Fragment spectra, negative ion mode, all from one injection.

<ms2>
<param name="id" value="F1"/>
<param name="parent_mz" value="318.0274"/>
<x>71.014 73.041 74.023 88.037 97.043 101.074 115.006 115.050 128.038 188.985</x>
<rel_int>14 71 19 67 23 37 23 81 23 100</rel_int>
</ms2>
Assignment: Precursor loses C5H7NO3 to 188.985. Fragments with one fitting formula: 115.050 C4H7N2O2-, 74.023 C2H4NO2-, 73.041 C2H5N2O-, 71.014 C3H3O2-. Commonly read as 74.023 (glycinate), though other structures fit. Candidate ion formulas, none certain: C10H7F3N5O2S-, score 0.33. Elutes at 6.7 min.

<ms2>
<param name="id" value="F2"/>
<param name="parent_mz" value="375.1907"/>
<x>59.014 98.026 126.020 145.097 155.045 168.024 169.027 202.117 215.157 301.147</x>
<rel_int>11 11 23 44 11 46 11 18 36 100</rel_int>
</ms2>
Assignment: Fragments with one fitting formula: 145.097 C6H13N2O2-, 126.020 C5H4NO3-, 59.014 C2H3O2-. Elutes at 6.7 min.

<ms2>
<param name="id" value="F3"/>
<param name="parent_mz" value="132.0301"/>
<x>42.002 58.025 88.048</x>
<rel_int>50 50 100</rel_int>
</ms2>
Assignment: Composition C4H6NO4-; not identified further. Some main peaks are unassigned, so the spectrum may be mixed. Elutes at 6.7 min.

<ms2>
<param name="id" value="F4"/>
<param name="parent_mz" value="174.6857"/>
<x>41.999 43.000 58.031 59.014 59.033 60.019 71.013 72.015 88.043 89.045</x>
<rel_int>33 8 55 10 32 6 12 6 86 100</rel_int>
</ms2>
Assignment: Unassigned. Elutes at 6.7 min.

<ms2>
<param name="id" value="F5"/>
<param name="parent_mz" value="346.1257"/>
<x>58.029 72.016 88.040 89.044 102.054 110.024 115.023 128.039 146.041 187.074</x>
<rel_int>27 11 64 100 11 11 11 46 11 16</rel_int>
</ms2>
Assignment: Fragments with one fitting formula: 88.040 C3H6NO2-, 58.029 C2H4NO-. Elutes at 6.7 min.

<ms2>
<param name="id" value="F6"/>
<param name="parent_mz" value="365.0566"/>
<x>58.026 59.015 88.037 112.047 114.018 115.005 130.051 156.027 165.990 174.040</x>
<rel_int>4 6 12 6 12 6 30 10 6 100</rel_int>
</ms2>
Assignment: Fragments with one fitting formula: 130.051 C5H8NO3-, 114.018 C4H4NO3-, 59.015 C2H3O2-. Candidate ion formulas, none certain: C14H13N4O6S-, score 0.17. Elutes at 6.7 min.

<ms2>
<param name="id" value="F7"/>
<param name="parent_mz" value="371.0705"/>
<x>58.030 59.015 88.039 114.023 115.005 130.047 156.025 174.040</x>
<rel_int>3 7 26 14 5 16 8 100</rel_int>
<ion>"" "C2H3O2-" "" "" "" "" "" "C6H8NO5-"</ion>
</ms2>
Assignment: Tentatively PyroGlu-Glu, O=C(O)CCC(NC(=O)C1CCC(=O)N1)C(=O)O or a related isomer (C10H14N2O6, [M+CF3COO]-). Likely class: Carboxylic acids and derivatives. This ion alone may not settle the call. Confidence 0.63. Elutes at 6.7 min.

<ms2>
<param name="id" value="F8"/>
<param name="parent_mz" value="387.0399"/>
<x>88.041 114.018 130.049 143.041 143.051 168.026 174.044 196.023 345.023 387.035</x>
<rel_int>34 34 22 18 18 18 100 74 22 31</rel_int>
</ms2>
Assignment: Fragments with one fitting formula: 114.018 C4H4NO3-, 88.041 C3H6NO2-. Elutes at 6.7 min.

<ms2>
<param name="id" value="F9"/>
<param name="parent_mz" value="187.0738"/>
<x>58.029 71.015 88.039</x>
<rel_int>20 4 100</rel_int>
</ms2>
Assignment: Composition C7H11N2O4-; not identified further. A better scan would help confirm this. Some main peaks are unassigned, so the spectrum may be mixed. Elutes at 6.7 min.

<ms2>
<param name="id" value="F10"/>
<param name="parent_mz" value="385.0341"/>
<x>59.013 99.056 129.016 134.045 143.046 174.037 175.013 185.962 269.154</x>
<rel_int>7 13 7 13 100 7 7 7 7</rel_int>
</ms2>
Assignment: Fragments with one fitting formula: 99.056 C4H7N2O-, 59.013 C2H3O2-. Elutes at 6.7 min.

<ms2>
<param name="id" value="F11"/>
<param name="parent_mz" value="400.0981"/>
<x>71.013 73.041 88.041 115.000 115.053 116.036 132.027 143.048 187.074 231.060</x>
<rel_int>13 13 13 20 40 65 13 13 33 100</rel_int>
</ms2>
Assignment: Fragments with one fitting formula: 88.041 C3H6NO2-, 73.041 C2H5N2O-, 71.013 C3H3O2-. Elutes at 6.7 min.

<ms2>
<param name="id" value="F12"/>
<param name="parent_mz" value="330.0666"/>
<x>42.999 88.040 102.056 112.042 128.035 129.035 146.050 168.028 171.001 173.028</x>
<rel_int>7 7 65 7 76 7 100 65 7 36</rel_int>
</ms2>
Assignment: Fragments with one fitting formula: 128.035 C5H6NO3-, 102.056 C4H8NO2-, 88.040 C3H6NO2-. Elutes at 6.7 min.

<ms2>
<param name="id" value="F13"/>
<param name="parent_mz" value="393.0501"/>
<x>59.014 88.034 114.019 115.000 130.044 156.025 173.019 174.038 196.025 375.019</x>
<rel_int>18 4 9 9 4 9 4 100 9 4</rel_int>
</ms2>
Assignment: Fragments with one fitting formula: 114.019 C4H4NO3-, 59.014 C2H3O2-. Elutes at 6.7 min.

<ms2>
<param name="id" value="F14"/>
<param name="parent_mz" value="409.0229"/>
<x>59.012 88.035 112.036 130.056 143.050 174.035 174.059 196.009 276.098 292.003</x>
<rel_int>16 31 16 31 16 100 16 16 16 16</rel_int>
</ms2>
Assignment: Candidate ion formulas, none certain: C16H8F3N4O4S-, score 0.55. If right, neutral C16H9F3N4O4S, [M-H]-. Assuming C16H8F3N4O4S-: fragment formulas: 292.003 C14H5F3NOS-, 143.050 C10H7O-. The spectrum may be mixed. Elutes at 6.7 min.

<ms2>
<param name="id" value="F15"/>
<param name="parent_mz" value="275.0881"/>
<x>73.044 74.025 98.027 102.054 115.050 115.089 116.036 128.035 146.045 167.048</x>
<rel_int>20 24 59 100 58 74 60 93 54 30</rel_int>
<ion>"" "C2H4NO2-" "" "" "C4H7N2O2-" "" "C4H6NO3-" "C5H6NO3-" "C5H8NO4-" ""</ion>
</ms2>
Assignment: Composition C10H15N2O7-; not identified further. Likely class: Carboxylic acids and derivatives. Confidence 1.00. Elutes at 6.7 min.

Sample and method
Organism or sample type: Homo sapiens
Instrument: ABI Sciex 6600 TripleTOF
Genotype: wild type
Strain: PLC/PRF/5 (PLC) hepatocellular carcinoma cell line
Material: Cultured cells
This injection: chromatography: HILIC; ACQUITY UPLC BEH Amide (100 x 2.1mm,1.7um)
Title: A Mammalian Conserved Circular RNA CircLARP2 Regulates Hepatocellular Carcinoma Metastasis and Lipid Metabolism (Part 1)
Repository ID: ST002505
